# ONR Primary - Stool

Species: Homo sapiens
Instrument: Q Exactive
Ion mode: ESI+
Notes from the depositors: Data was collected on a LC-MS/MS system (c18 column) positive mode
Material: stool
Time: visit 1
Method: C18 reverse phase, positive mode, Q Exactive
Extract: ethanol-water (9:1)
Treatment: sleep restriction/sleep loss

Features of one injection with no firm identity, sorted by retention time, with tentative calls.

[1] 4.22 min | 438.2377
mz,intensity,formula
309.1791,6,
291.1707,12,C16H23N2O3+ loss of C9H9NO
184.0963,4,
166.0862,5,C9H12NO2+
131.0684,4,
130.0650,100,C9H8N+
126.0913,10,C7H12NO+
83.0855,2,
Call: C25H32N3O4+; most likely C25H31N3O4 as [M+H]+. No structure assigned. Confidence 0.75.

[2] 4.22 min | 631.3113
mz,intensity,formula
624.9508,4,
329.1464,100,
325.1521,23,C17H22N2NaO3+
316.1816,5,C21H22N3+
224.2547,4,
204.0627,26,C9H11NNaO3+
202.0839,50,C10H13NNaO2+
191.8162,4,
146.0572,6,C7H9NNaO+
141.8689,4,
132.0416,18,C6H7NNaO+
Call: Best ion formula, uncertain: C33H44N4NaO7+. Confidence 0.51.
Structure candidates for C33H44N4O7 [M+Na]+, most likely first: CCC1=C(C)C(Cc2[nH]c(Cc3[nH]c(CC4NC(=O)C(C)=C4CCO)c(C)c3CCC(=O)O)c(CCC(=O)O)c2C)NC1=O (0.25); not listed (0.75)

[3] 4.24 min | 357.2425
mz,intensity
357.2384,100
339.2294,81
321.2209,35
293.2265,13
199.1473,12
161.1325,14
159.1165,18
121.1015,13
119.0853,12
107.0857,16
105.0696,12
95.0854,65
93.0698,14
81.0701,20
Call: Precursor loses 2 H2O to 321.2209, CH2O2 + H2O to 293.2265. Low-mass fragments fit 161.1325 C12H17+, 159.1165 C12H15+, 121.1015 C9H13+, 119.0853 C9H11+, 107.0857 C8H11+, 105.0696 C8H9+, 95.0854 C7H11+, 93.0698 C7H9+, 81.0701 C6H9+. Formula: undetermined. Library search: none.

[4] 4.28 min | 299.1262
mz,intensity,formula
281.2258,5,
281.1157,5,
271.1446,21,
263.1065,17,C18H15O2+ loss of 2 H2O
257.1268,11,
245.0948,10,
229.1327,12,
225.1600,6,
225.1373,17,
164.0703,23,
136.1116,9,
136.0754,17,
133.0646,100,C9H9O+ loss of C9H10O3
107.0491,62,C7H7O+ loss of C11H12O3
Call: Best ion formula, uncertain: C18H19O4+. This ion alone may not settle the call. Confidence 0.69.

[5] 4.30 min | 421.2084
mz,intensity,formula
421.2097,93,C23H30N2NaO4+ precursor
304.7718,3,
296.1481,36,
295.1436,100,C18H19N2O2+ loss of C5H11NaO2
166.0858,3,
148.0736,12,C7H11NNaO+
135.0150,3,
130.0655,5,C9H8N+
126.0913,5,C7H12NO+
83.0853,8,C6H11+
55.0546,6,C4H7+
Call: Best ion formula, uncertain: C23H30N2NaO4+. A better scan would help confirm this. Confidence 0.74.

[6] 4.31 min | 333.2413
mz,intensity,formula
333.2416,100,C21H33O3+ precursor
315.2301,7,
300.1469,47,
297.2214,7,C21H29O+ loss of 2 H2O
285.1230,13,
251.1634,7,C15H23O3+ loss of C6H10
209.1038,7,
171.1167,6,C13H15+ loss of C8H18O3
149.1327,24,C11H17+ loss of C10H16O3
147.1167,7,C11H15+ loss of C10H18O3
135.1167,12,C10H15+ loss of C11H18O3
107.0858,8,C8H11+
95.0857,12,C7H11+
93.0698,13,C7H9+
Call: Composition C21H33O3+; not identified further. Likely class: Steroids and steroid derivatives. Confidence 1.00.

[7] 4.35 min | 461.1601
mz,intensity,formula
443.3367,2,
443.2089,2,
442.3333,3,
323.1267,20,C20H19O4+ loss of C7H6O3
292.1058,2,
291.1017,27,C19H15O3+ loss of C8H10O4
263.1050,4,
157.1021,2,
122.0318,3,
121.0284,100,C7H5O2+
Call: C27H25O7+; most likely C27H24O7 as [M+H]+. No structure assigned. Confidence 0.79.

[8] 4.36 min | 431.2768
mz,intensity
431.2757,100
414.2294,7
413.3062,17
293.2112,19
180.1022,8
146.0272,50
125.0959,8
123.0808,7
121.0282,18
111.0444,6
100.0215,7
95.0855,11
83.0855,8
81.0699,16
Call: Low-mass fragments fit 125.0959 C8H13O+, 123.0808 C8H11O+, 111.0444 C6H7O2+, 95.0855 C7H11+, 83.0855 C6H11+, 81.0699 C6H9+. Formula: undetermined. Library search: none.

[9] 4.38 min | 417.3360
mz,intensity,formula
417.3337,8,C27H45O3+ precursor
399.3268,33,C27H43O2+ loss of H2O
381.3159,13,C27H41O+ loss of 2 H2O
294.1358,98,
292.1180,9,
206.0815,14,
167.0705,9,C9H11O3+
159.1171,11,C12H15+
145.1013,12,C11H13+
133.1010,7,C10H13+
119.0855,8,C9H11+
109.1013,12,C8H13+
107.0491,100,C7H7O+
95.0853,12,C7H11+
Call: C27H45O3+; most likely C27H48O5 as [M+H-2H2O]+. No structure assigned. Confidence 0.73.
Structure candidates for C27H44O3 [M+H]+, most likely first: Secalciferol, C=C1CCC(O)CC1=CC=C1CCCC2(C)C1CCC2C(C)CCC(O)C(C)(C)O (0.11); Calcitriol, C=C1C(=CC=C2CCCC3(C)C2CCC3C(C)CCCC(C)(C)O)CC(O)CC1O (0.09); epoxy-7alpha-hydroxycholesterol, CC(CCC1OC1(C)C)C1CCC2C3C(O)C=C4CC(O)CCC4(C)C3CCC12C (0.04); not listed (0.76)

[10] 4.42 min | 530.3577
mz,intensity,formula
530.3562,52,C30H48N3O5+ precursor
512.3430,10,
494.3347,7,
379.6758,5,
321.8442,5,
178.9131,5,
156.0769,100,C6H10N3O2+
110.0711,57,C5H8N3+
Call: [M+H]+ of C30H47N3O5; probably His-CDCA, CC(CCC(=O)NC(Cc1cnc[nH]1)C(=O)O)C1CCC2C3C(O)CC4CC(O)CCC4(C)C3CCC12C or a near isomer. Likely class: Steroids and steroid derivatives. Confidence 0.83.

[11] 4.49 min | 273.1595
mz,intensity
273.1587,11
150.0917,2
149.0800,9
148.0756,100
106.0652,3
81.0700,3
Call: Formula candidates: C16H21N2O2+, score 0.88. The first would be C16H20N2O2 as [M+H]+. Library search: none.

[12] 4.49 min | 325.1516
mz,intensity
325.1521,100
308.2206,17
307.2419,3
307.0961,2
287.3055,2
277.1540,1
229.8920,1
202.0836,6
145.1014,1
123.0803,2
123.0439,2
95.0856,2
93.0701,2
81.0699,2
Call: Composition C17H22N2NaO3+; not identified further. This ion alone may not settle the call.

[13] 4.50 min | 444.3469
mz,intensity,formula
444.3462,100,C28H46NO3+ precursor
203.2598,4,
186.8672,4,
133.1004,4,C10H13+
125.0957,5,C8H13O+
97.1010,5,C7H13+
95.0856,4,C7H11+
72.0810,34,C4H10N+
55.0549,4,C4H7+
52.9233,3,
Call: Best ion formula, uncertain: C28H46NO3+. Confidence 0.77.

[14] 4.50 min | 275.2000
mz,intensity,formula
275.2001,100,C18H27O2+ precursor
257.1896,9,C18H25O+ loss of H2O
188.0711,18,
150.0913,70,
147.1170,18,C11H15+ loss of C7H12O2
133.1010,36,C10H13+ loss of C8H14O2
131.0858,20,C10H11+ loss of C8H16O2
119.0855,35,C9H11+ loss of C9H16O2
105.0701,35,C8H9+ loss of C10H18O2
93.0700,20,C7H9+ loss of C11H18O2
91.0545,32,C7H7+ loss of C11H20O2
81.0699,18,C6H9+ loss of C12H18O2
67.0546,10,C5H7+
55.0547,10,C4H7+
Call: Composition C18H27O2+; not identified further. Confidence 1.00.

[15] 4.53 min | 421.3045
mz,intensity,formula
421.3039,100,C22H42N2NaO4+ precursor
403.2961,23,
296.1452,24,
295.1433,46,
255.1749,7,
157.0976,18,C7H13N2O2+
131.1172,21,C6H15N2O+
124.0393,13,C6H6NO2+
121.1009,6,C9H13+
114.0914,31,C6H12NO+
95.0856,7,C7H11+
91.0543,5,C7H7+
70.0653,5,C4H8N+
55.0546,7,C4H7+
Call: Best ion formula, uncertain: C22H42N2NaO4+. This ion alone may not settle the call. Confidence 0.63.

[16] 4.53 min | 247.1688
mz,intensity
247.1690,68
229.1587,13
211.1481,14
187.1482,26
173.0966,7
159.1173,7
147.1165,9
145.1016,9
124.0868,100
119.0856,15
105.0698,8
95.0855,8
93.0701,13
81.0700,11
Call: Composition C16H23O2+; not identified further.

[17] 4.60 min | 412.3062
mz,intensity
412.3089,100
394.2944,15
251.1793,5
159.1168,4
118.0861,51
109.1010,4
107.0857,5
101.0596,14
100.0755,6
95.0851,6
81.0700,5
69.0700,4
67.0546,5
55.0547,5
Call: Formula candidates: C23H42NO5+, score 0.90. The first would be C23H41NO5 as [M+H]+. Under C23H42NO5+: assigned ions: 394.2944 C23H40NO4+, 159.1168 C12H15+, 118.0861 C5H12NO2+, 109.1010 C8H13+, 107.0857 C8H11+, 101.0596 C5H9O2+, 100.0755 C5H10NO+, 95.0851 C7H11+, 81.0700 C6H9+, 69.0700 C5H9+, 67.0546 C5H7+, 55.0547 C4H7+. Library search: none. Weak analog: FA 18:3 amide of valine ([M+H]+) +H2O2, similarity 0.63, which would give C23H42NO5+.

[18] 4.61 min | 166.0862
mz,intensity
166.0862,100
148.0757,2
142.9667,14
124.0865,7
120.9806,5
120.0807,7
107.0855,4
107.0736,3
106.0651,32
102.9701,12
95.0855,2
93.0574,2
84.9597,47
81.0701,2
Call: C9H12NO2+; most likely C9H11NO2 as [M+H]+. No structure assigned.

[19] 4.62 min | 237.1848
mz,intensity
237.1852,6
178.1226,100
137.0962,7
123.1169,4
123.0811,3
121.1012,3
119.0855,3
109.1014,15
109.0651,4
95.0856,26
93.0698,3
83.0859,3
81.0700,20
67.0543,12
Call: Composition C15H25O2+; not identified further. Much of the strong signal is not assigned to this ion.

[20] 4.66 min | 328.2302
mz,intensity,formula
328.2293,100,C18H34NO2S+ precursor
311.2029,79,C18H31O2S+ loss of NH3
310.2726,10,
310.2197,10,C18H32NOS+ loss of H2O
293.1913,34,
197.1356,48,C12H21S+ loss of C6H13NO2
185.1345,7,
181.1046,10,C11H17S+ loss of C7H17NO2
133.1013,7,C10H13+ loss of C8H21NO2S
124.0756,19,C7H10NO+
121.1010,7,C9H13+
107.0856,8,C8H11+
93.0697,10,C7H9+
81.0701,7,C6H9+
Call: Best ion formula, uncertain: C18H34NO2S+. Confidence 0.81.

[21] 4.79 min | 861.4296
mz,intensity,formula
850.5533,3,
651.6815,2,
624.0311,2,
570.2136,3,
443.2133,12,
442.2093,100,
325.1514,5,
317.1259,18,C18H18N2NaO2+
313.1513,9,
202.0836,20,C10H13NNaO2+
188.0689,3,
155.9144,2,
146.0575,3,
Call: Best ion formula, uncertain: C50H58N6NaO6+. Confidence 0.79.

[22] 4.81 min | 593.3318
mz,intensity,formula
593.3266,9,C33H45N4O6+ precursor
468.2477,13,C26H34N3O5+ loss of C7H11NO
345.1741,9,
344.1725,72,C19H24N2O4+•
343.1650,37,C19H23N2O4+
304.1727,3,
303.1697,50,C17H23N2O3+
301.1538,4,
285.1624,3,
180.1018,100,C10H14NO2+
144.1757,2,
134.8901,2,
124.0754,9,C7H10NO+
75.9461,2,
Call: [M+H]+ of C33H44N4O6; best candidate, uncertain: Urobilinogen, CCC1=C(C)C(Cc2[nH]c(Cc3[nH]c(CC4NC(=O)C(C)=C4CC)c(C)c3CCC(=O)O)c(CCC(=O)O)c2C)NC1=O. Likely class: Tetrapyrroles and derivatives. Confidence 0.62.
Structure candidates for C33H44N4O6 [M+H]+, most likely first: Urobilinogen, CCC1=C(C)C(Cc2[nH]c(Cc3[nH]c(CC4NC(=O)C(C)=C4CC)c(C)c3CCC(=O)O)c(CCC(=O)O)c2C)NC1=O (0.62); CCC1=C(C)C(Cc2[nH]c(Cc3[nH]c(CC4NC(=O)C(CC)=C4C)c(C)c3CCC(=O)O)c(CCC(=O)O)c2C)NC1=O (0.06); not listed (0.32)

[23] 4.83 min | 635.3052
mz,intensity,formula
346.1487,4,
345.1443,100,C18H21N2O5+
303.1696,11,C17H23N2O3+
180.1019,31,C10H14NO2+
Call: C34H43N4O8+; most likely C34H42N4O8 as [M+H]+. No structure assigned. Likely class: Tetrapyrroles and derivatives. Confidence 0.87.

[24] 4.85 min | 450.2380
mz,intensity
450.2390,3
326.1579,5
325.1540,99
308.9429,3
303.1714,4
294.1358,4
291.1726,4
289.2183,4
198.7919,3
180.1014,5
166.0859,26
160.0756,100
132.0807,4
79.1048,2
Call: Formula candidates: C26H32N3O4+, score 0.86. The first would be C26H31N3O4 as [M+H]+. Under C26H32N3O4+: fragments: 325.1540 C19H21N2O3+, 180.1014 C10H14NO2+, 166.0859 C9H12NO2+, 160.0756 C10H10NO+. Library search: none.

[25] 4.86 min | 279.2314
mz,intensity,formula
279.2319,52,C18H31O2+ precursor
204.0438,100,
156.0116,47,
145.1010,12,C11H13+ loss of C7H18O2
135.1164,12,C10H15+ loss of C8H16O2
124.0870,44,
123.1166,32,C9H15+ loss of C9H16O2
121.1012,14,C9H13+ loss of C9H18O2
109.1012,49,C8H13+ loss of C10H18O2
108.0444,15,
95.0854,95,C7H11+ loss of C11H20O2
81.0700,88,C6H9+ loss of C12H22O2
79.0543,14,C6H7+
67.0546,65,C5H7+
Call: Composition C18H31O2+; not identified further. Likely class: Fatty Acyls. Confidence 1.00.

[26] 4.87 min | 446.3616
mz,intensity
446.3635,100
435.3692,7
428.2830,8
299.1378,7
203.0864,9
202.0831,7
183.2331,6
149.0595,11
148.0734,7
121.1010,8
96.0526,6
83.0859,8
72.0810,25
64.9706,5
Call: Composition C28H48NO3+; not identified further.

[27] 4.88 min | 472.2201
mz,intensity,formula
472.2206,100,C26H31N3NaO4+ precursor
348.1405,4,
347.1367,55,C19H20N2NaO3+ loss of C7H11NO
326.1559,3,
325.1520,30,C17H22N2NaO3+ loss of C9H9NO
314.1537,5,
313.1518,45,C16H22N2NaO3+ loss of C10H9NO
281.1629,5,C16H22N2NaO+ loss of C10H9NO3
221.0661,9,C9H12NNaO4+•
202.0838,60,C10H13NNaO2+
189.0759,13,C9H12NNaO2+•
188.0681,20,C9H11NNaO2+
160.0758,20,C10H10NO+
146.0576,10,C7H9NNaO+
Call: Best ion formula, uncertain: C26H31N3NaO4+. Confidence 0.67.

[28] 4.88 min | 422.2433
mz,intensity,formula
405.3131,8,
299.1388,8,C17H19N2O3+ loss of C8H13N
296.1482,7,
293.1855,14,C16H25N2O3+ loss of C9H7N
257.1890,3,
233.1149,6,
211.0932,3,
180.1020,20,C10H14NO2+
168.1019,32,C9H14NO2+
131.0684,7,
130.0650,100,C9H8N+
114.0916,4,
108.0808,3,
95.0855,3,
Call: C25H32N3O3+; most likely C25H31N3O3 as [M+H]+. No structure assigned. Confidence 0.87.

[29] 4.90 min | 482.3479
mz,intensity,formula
424.1724,8,
411.2901,34,C27H39O3+ loss of H9NO3
365.2855,13,
298.7069,8,
236.1857,8,C11H26NO4+
187.0435,7,
178.7795,8,
162.1122,100,C7H16NO3+
159.1178,8,
142.1010,7,
50.9661,5,
Call: Composition C27H48NO6+; not identified further. Likely class: Steroids and steroid derivatives. A better scan would help confirm this. Confidence 0.94.
